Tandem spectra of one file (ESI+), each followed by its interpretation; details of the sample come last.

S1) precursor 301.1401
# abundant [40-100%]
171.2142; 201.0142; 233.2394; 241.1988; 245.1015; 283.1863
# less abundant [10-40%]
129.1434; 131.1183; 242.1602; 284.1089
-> Tentative composition C16H22NaO4+. A better scan would help confirm this. Elutes at 1629 s.

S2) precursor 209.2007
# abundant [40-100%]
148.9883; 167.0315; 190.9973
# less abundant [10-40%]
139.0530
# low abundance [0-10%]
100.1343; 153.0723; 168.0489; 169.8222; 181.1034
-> Composition C13H25N2+; not identified further. A better scan would help confirm this. Much of the strong signal is not assigned to this ion. Elutes at 1636 s.

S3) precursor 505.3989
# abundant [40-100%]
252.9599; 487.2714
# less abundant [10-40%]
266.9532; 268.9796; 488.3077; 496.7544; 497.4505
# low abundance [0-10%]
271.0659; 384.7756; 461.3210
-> Tentative composition C30H53N2O4+. A better scan would help confirm this. Much of the strong signal is not assigned to this ion. Elutes at 1638 s.

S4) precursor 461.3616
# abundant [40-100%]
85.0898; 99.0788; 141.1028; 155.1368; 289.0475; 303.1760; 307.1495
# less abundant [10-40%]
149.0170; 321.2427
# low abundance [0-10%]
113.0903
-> Composition C29H49O4+; not identified further. A better scan would help confirm this. Much of the strong signal is not assigned to this ion. Elutes at 1639 s.

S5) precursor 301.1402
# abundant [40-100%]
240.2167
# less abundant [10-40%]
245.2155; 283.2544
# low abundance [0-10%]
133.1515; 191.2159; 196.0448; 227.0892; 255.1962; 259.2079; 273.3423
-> Tentative composition C16H22NaO4+. A better scan would help confirm this. Elutes at 1642 s.

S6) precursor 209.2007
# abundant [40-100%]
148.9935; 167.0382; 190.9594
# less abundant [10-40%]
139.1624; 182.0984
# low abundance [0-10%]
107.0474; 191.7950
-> Composition C13H25N2+; not identified further. A better scan would help confirm this. Much of the strong signal is not assigned to this ion. Elutes at 1645 s.

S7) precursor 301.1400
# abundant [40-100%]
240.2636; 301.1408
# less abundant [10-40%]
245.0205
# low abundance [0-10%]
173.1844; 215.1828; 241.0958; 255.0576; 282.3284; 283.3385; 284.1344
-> Tentative composition C16H22NaO4+. A better scan would help confirm this. Elutes at 1651 s.

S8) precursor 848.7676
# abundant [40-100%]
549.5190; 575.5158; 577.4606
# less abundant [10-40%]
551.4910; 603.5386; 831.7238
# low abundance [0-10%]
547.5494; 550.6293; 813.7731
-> Composition C53H102NO6+; not identified further. A better scan would help confirm this. Elutes at 1655 s.

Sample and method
Mass spectrometer: LTQ Velos ETD
Preparation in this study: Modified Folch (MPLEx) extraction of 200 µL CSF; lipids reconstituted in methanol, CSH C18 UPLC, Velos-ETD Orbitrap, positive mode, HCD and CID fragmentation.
Method: lipidomics LC-MS/MS positive mode
Run type: pooled QC
Study: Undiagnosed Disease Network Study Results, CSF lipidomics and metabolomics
